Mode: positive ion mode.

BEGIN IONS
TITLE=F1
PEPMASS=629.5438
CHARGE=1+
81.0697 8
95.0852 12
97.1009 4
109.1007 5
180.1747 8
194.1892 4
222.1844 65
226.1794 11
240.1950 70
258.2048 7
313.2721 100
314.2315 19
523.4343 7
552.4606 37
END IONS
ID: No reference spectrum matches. No confident formula. Low-mass fragments fit 95.0852 C7H11+, 81.0697 C6H9+. It comes off at 781 s.

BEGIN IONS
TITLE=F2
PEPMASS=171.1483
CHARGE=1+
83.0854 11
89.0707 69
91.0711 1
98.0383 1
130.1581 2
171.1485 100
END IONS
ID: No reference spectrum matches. No confident formula. Low-mass fragments fit 89.0707 C3H9N2O+, 83.0854 C6H11+. It comes off at 784 s.

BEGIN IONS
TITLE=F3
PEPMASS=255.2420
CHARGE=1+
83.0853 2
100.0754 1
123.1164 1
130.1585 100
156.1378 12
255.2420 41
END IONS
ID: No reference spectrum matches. No confident formula. Low-mass fragments fit 156.1378 C9H18NO+, 130.1585 C8H20N+. It comes off at 786 s.

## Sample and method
Source given for the study: environmental samples
Acquired on: Q Exactive
Study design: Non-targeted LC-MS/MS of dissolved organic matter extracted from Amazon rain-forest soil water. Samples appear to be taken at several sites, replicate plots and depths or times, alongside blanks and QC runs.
Sample metadata: material: soil dissolved organic matter; extract: solid phase extraction (PPL), methanol; method: C18 reverse phase, positive mode, Q Exactive; setting: Amazon rain-forest soil
Study: Soil DOM
